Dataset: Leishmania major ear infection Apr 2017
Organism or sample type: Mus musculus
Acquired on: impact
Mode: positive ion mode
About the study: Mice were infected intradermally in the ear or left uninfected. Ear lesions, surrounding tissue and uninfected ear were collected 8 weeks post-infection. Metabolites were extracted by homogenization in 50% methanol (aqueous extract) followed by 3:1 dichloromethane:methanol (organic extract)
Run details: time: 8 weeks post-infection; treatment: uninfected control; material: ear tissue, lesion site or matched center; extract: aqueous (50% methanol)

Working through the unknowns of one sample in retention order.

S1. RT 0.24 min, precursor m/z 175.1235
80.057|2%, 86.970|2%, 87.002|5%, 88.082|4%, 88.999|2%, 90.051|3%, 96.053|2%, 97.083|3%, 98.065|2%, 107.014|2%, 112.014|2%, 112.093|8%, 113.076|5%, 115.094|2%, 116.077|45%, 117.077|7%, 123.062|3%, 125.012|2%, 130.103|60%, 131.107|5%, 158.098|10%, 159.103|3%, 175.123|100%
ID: Precursor loses NH3 to 158.098, CH3NO to 130.103.

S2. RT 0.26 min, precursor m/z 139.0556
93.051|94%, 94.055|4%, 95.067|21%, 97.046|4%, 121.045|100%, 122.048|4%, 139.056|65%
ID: Precursor loses H2O to 121.045, CO2 to 95.067, CH2O2 to 93.051.

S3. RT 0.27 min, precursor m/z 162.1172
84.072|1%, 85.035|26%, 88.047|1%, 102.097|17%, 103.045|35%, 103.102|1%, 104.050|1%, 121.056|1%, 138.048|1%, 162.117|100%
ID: Precursor loses C3H9N to 103.045, C2H4O2 to 102.097.

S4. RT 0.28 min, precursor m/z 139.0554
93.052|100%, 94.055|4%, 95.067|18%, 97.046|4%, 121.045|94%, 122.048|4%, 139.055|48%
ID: Precursor loses H2O to 121.045, CO2 to 95.067, CH2O2 to 93.052.

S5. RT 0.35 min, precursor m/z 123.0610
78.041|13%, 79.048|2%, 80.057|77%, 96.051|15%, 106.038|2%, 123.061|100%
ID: Precursor loses HCN to 96.051, HNCO to 80.057, CH3NO to 78.041.

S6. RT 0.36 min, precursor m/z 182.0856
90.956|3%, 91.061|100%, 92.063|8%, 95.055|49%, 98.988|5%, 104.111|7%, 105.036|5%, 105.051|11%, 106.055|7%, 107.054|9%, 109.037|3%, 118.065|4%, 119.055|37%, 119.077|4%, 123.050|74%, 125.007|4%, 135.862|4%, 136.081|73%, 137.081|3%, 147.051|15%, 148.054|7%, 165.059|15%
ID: Precursor loses NH3 to 165.059, CH2O2 to 136.081.

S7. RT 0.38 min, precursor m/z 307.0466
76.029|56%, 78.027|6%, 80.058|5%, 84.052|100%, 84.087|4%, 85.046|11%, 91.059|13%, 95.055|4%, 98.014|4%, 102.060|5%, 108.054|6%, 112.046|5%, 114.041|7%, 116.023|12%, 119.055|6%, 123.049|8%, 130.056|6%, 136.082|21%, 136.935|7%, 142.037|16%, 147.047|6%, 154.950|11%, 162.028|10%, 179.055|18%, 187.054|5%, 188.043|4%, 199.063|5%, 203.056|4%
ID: Ion formula probably C10H12N4NaO4S+.

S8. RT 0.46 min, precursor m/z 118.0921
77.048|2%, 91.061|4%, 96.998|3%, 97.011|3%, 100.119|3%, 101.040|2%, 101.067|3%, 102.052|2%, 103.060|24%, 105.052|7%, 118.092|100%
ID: Precursor loses NH3 to 101.067.

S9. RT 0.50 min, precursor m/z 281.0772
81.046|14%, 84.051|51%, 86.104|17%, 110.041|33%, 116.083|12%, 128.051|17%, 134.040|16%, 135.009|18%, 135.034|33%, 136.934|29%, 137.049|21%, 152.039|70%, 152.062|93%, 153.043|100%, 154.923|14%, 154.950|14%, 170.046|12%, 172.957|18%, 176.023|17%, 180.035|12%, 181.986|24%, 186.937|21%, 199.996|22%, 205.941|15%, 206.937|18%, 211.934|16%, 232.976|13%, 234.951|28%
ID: No annotation.

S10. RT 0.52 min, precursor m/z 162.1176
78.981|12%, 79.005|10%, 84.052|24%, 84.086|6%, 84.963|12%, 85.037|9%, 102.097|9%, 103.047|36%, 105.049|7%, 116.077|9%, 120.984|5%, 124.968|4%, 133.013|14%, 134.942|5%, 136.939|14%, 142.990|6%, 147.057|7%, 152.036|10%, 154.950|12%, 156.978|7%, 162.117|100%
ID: Precursor loses C2H6O to 116.077, C2H4O2 to 102.097.

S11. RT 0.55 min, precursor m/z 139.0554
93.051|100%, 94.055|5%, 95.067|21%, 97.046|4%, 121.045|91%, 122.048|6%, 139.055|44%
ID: Precursor loses H2O to 121.045, CO2 to 95.067, CH2O2 to 93.051.

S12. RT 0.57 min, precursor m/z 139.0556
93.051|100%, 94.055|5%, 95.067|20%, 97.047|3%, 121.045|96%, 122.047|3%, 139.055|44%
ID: Precursor loses H2O to 121.045, CO2 to 95.067, CH2O2 to 93.051.

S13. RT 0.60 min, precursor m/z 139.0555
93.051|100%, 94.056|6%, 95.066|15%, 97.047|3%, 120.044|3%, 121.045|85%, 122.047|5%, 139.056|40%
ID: Precursor loses H2O to 121.045, CO2 to 95.066, CH2O2 to 93.051.

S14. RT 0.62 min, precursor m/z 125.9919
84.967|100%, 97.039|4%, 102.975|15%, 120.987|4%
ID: Likely inorganic or metal-containing ion. Confidence 0.80.

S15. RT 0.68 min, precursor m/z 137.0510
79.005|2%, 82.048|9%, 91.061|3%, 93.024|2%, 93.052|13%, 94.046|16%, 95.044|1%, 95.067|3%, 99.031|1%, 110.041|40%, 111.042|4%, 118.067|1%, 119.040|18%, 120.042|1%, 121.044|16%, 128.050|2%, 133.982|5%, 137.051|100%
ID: Precursor loses HCN to 110.041, HNCO to 94.046.
